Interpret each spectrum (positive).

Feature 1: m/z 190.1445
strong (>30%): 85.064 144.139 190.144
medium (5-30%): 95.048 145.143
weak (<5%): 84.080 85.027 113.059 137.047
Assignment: C9H20NO3+; most likely C9H19NO3 as [M+H]+. No structure assigned. RT = 0.7 min.
Peaks: 85.064 C5H9O+; 144.139 C8H18NO+; 190.144 C9H20NO3+ (precursor)

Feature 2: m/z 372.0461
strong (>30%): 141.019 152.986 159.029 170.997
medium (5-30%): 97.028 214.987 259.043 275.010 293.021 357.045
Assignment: Small ions: 159.029 C6H7O5+, 141.019 C6H5O4+, 97.028 C5H5O2+. No formula scored well. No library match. RT = 0.9 min

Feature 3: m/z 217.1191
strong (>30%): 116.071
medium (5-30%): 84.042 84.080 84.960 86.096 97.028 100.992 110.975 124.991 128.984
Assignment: C9H17N2O4+; most likely C9H16N2O4 as [M+H]+. No structure assigned. Likely class: Carboxylic acids and derivatives. This scan alone may not settle the call. RT = 1.0 min.
Peaks: 84.080 C5H10N+; 86.096 C5H12N+; 97.028 C5H5O2+; 116.071 C5H10NO2+

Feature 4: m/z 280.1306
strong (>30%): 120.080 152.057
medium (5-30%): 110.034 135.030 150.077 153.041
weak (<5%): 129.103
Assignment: The ion is C13H18N3O4+. RT = 1.3 min

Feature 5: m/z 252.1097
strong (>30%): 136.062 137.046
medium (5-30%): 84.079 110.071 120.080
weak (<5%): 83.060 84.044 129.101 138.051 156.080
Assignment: [M+H]+ of C10H13N5O3; best candidate, uncertain: Deoxyadenosine, Nc1ncnc2c1ncn2C1CC(O)C(CO)O1. RT = 1.4 min.
Peaks: 83.060 C4H7N2+; 84.044 C4H6NO+; 110.071 C5H8N3+; 120.080 C8H10N+; 136.062 C5H6N5+; 137.046 C5H5N4O+
Structure candidates for C10H13N5O3 [M+H]+, most likely first: Deoxyadenosine, Nc1ncnc2c1ncn2C1CC(O)C(CO)O1, p=57%; 5'-deoxyadenosine, CC1OC(n2cnc3c(N)ncnc32)C(O)C1O, p=4%; cordycepin, Nc1ncnc2c1ncn2C1OC(CO)CC1O, p=4%; other, p=35%

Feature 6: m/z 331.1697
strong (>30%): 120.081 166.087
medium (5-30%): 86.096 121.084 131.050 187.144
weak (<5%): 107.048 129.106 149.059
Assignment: Small ions: 120.081 C8H10N+, 86.096 C5H12N+. No formula scored well. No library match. RT = 1.7 min

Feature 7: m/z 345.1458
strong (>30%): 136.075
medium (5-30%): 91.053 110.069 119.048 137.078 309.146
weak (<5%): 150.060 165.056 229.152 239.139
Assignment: Tentatively Tyr-Tyr, NC(Cc1ccc(O)cc1)C(=O)NC(Cc1ccc(O)cc1)C(=O)O or a related isomer (C18H20N2O5, [M+H]+). Likely class: Carboxylic acids and derivatives. RT = 3.3 min.
Peaks: 91.053 C7H7+; 136.075 C8H10NO+
Structure candidates for C18H20N2O5 [M+H]+, most likely first: Tyr-Tyr, NC(Cc1ccc(O)cc1)C(=O)NC(Cc1ccc(O)cc1)C(=O)O, p=68%; other, p=32%

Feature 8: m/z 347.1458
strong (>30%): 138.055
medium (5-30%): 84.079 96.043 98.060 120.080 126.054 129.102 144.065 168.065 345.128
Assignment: [M+H-H2O]+ of C14H24N2O9; probably (NAM)-A, CC(=O)NC1C(O)OC(CO)C(O)C1OC(C)C(=O)NC(C)C(=O)O or a near isomer. Likely class: Organooxygen compounds. RT = 3.4 min.
Peaks: 98.060 C5H8NO+; 120.080 C8H10N+; 129.102 C6H13N2O+; 138.055 C7H8NO2+; 144.065 C6H10NO3+; 168.065 C8H10NO3+
Structure candidates for C14H24N2O9 [M+H-H2O]+, most likely first: (NAM)-A, CC(=O)NC1C(O)OC(CO)C(O)C1OC(C)C(=O)NC(C)C(=O)O, p=48%; other, p=52%

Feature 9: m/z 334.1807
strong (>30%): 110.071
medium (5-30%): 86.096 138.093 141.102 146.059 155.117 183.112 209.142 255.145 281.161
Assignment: C14H28N3O4S+; most likely C14H27N3O4S as [M+H]+. No structure assigned. This scan alone may not settle the call. RT = 3.5 min.
Peaks: 86.096 C5H12N+; 110.071 C5H8N3+; 141.102 C7H13N2O+; 146.059 C9H8NO+; 155.117 C8H15N2O+; 183.112 C9H15N2O2+
Structure candidates for C14H27N3O4S [M+H]+, most likely first: Ala-Ile-Met, CCC(C)C(NC(=O)C(C)N)C(=O)NC(CCSC)C(=O)O, p=29%; Ala-Leu-Met, CSCCC(NC(=O)C(CC(C)C)NC(=O)C(C)N)C(=O)O, p=7%; other, p=64%

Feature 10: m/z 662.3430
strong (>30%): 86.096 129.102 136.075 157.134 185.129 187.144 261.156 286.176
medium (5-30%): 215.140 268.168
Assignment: Small ions: 157.134 C8H17N2O+, 129.102 C6H13N2O+, 86.096 C5H12N+. No formula scored well. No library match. RT = 3.8 min

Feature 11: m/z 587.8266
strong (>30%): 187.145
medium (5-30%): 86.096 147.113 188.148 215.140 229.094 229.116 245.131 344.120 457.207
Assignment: Small ions: 147.113 C6H15N2O2+, 86.096 C5H12N+. No formula scored well. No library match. RT = 4.2 min

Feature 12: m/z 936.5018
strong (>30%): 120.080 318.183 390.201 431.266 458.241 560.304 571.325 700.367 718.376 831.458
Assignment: Small ions: 120.080 C8H10N+. No formula scored well. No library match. RT = 4.2 min

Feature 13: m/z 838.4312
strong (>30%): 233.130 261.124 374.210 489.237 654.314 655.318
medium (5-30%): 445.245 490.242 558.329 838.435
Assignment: No formula scored well. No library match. RT = 4.5 min

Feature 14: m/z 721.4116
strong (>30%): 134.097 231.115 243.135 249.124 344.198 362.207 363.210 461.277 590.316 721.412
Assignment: Best ion formula, uncertain: C35H57N6O10+. RT = 4.6 min.
Peaks: 134.097 C9H12N+; 249.124 C13H17N2O3+; 344.198 C19H26N3O3+; 362.207 C19H28N3O4+; 590.316 C29H44N5O8+; 721.412 C35H57N6O10+ (precursor)

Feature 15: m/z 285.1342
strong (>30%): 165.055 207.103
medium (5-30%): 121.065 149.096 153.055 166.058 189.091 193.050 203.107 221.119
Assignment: [M+H]+ of C14H20O6; best candidate, uncertain: Cc1c(CCCC(C)O)oc(CCC(=O)O)c1C(=O)O. RT = 4.7 min.
Peaks: 121.065 C8H9O+; 149.096 C10H13O+; 153.055 C8H9O3+; 165.055 C9H9O3+; 189.091 C12H13O2+; 203.107 C13H15O2+
Structure candidates for C14H20O6 [M+H]+, most likely first: Cc1c(CCCC(C)O)oc(CCC(=O)O)c1C(=O)O, p=57%; other, p=43%

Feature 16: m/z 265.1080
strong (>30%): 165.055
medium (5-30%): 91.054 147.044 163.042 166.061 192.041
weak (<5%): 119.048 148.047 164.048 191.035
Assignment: C14H17O5+; most likely C14H16O5 as [M+H]+. No structure assigned. RT = 4.8 min.
Peaks: 91.054 C7H7+; 119.048 C8H7O+; 147.044 C9H7O2+; 165.055 C9H9O3+

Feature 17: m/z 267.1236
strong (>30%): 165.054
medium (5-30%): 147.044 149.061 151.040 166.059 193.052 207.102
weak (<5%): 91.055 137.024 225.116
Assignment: Ranked ion formulas (unconfirmed): C14H19O5+ (score 0.67, explains 49%). If right, neutral C14H18O5, [M+H]+. If C14H19O5+: fragments: 207.102 C12H15O3+, 165.054 C9H9O3+, 147.044 C9H7O2+, 137.024 C7H5O3+. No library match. RT = 5.2 min

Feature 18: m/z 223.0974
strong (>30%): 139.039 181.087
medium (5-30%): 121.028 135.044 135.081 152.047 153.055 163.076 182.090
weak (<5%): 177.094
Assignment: The ion is C12H15O4+. Likely class: Fatty Acyls. RT = 5.3 min.
Peaks: 121.028 C7H5O2+; 135.044 C8H7O2+; 135.081 C9H11O+; 139.039 C7H7O3+; 152.047 C8H8O3+•; 153.055 C8H9O3+; 163.076 C10H11O2+; 181.087 C10H13O3+
Structure candidates for C12H16O5 [M+H-H2O]+, most likely first: CMPF, CCCc1oc(CCC(=O)O)c(C(=O)O)c1C, p=30%; other, p=70%

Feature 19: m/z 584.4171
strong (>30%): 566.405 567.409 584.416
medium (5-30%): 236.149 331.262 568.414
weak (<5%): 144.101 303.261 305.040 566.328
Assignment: C32H58NO8+; most likely C32H57NO8 as [M+H]+. No structure assigned. RT = 5.5 min.
Peaks: 144.101 C7H14NO2+; 236.149 C10H22NO5+; 331.262 C22H35O2+; 566.405 C32H56NO7+; 584.416 C32H58NO8+ (precursor)

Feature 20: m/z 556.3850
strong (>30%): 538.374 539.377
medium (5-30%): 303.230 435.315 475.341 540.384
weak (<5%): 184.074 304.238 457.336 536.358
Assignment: Best ion formula, uncertain: C30H54NO8+. RT = 5.7 min.
Peaks: 475.341 C29H47O5+; 538.374 C30H52NO7+

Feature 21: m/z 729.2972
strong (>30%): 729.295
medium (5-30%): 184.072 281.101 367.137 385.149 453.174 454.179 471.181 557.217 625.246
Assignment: Ranked ion formulas (unconfirmed): C28H50N4O16P+ (score 0.22, explains 100%). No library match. RT = 6.1 min

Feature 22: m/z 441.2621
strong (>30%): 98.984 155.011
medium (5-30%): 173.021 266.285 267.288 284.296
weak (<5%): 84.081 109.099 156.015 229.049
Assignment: Tentatively the lipid LPG O-14:1 (C20H41O8P, [M+H]+). Another ion of the same compound would help confirm this. RT = 6.9 min.
Peaks: 98.984 H4O4P+; 155.011 C3H8O5P+; 173.021 C3H10O6P+

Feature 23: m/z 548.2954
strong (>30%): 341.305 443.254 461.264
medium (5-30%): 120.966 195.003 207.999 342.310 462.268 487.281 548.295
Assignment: Tentatively the lipid LPS 18:0 (C24H48NO9P, [M+Na]+). RT = 7.5 min.
Peaks: 195.003 C3H9NaO6P+; 207.999 C3H8NNaO6P+; 341.305 C21H41O3+; 487.281 C23H45NaO7P+; 548.295 C24H48NNaO9P+ (precursor)

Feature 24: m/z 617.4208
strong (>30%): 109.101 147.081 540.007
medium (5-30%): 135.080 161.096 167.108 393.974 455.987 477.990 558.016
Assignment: C40H57O5+; most likely C40H56O5 as [M+H]+. No structure assigned. Likely class: Prenol lipids. RT = 7.5 min.
Peaks: 109.101 C8H13+; 135.080 C9H11O+; 147.081 C10H11O+; 161.096 C11H13O+; 167.108 C10H15O2+
Structure candidates for C40H56O5 [M+H]+, most likely first: Fucoxanthinol, CC(C=C=C1C(C)(C)CC(O)CC1(C)O)=CC=CC(C)=CC=CC=C(C)C=CC=C(C)C(=O)CC12OC1(C)CC(O)CC2(C)C, p=30%; CC(C=CC=C(C#CC1C(C)=CC(O)CC1(C)C)CO)=CC=CC=C(C)C=CC=C(C)C(=O)CC1C(C)(C)CC(O)CC1(C)O, p=11%; Allenicmytiloxanthin, CC(C=C=C1C(C)(C)CC(O)CC1(C)O)=CC=CC(C)=CC=CC=C(C)C=CC=C(C)C(O)=CC(=O)C1(C)CC(O)CC1(C)C, p=5%; CC(C=CC=C(C)C=CC12OC1(C)CC(O)CC2(C)C)=CC=CC=C(C)C=CC=C(C=C=C1C(C)(C)CC(O)CC1(C)O)CO, p=4%; CC(C=CC=C(C)C=CC1C(C)(C)CC(O)CC1(C)O)=CC=CC=C(C)C=CC=C(C)C(=O)CC1(O)C(C)=CC(=O)CC1(C)C, p=3%; other, p=47%

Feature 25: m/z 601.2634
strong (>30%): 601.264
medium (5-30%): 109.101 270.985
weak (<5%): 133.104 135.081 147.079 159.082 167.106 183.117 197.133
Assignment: Best ion formula, uncertain: C30H42NaO11+. RT = 7.5 min.
Peaks: 109.101 C8H13+; 135.081 C9H11O+; 147.079 C10H11O+; 167.106 C10H15O2+; 183.117 C14H15+; 197.133 C15H17+; 601.264 C30H42NaO11+ (precursor)

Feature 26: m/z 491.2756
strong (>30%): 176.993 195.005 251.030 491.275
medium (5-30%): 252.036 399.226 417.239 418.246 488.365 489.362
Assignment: Tentatively the lipid LPG O-16:1 (C22H45O8P, [M+Na]+). RT = 7.9 min.
Peaks: 176.993 C3H7NaO5P+; 251.030 C6H13NaO7P+; 399.226 C19H37NaO5P+; 491.275 C22H45NaO8P+ (precursor)

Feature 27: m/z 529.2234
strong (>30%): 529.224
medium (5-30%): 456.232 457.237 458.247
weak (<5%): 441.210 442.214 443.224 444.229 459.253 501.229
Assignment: No formula scored well. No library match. RT = 9.2 min

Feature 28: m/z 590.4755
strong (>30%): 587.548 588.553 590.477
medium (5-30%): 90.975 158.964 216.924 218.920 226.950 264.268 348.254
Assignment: Best ion formula, uncertain: C34H65NNaO5+. Much of the strong signal is not assigned to this ion. RT = 10.7 min

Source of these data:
Organism or sample type: Kyphosus hawaiiensis
Instrument: maXis
Preparation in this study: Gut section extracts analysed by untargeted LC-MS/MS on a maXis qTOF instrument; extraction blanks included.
Treatment: mixed Sargassum and Gracilaria diet
Setting: farmed
Material: gut (foregut or midgut)
Study: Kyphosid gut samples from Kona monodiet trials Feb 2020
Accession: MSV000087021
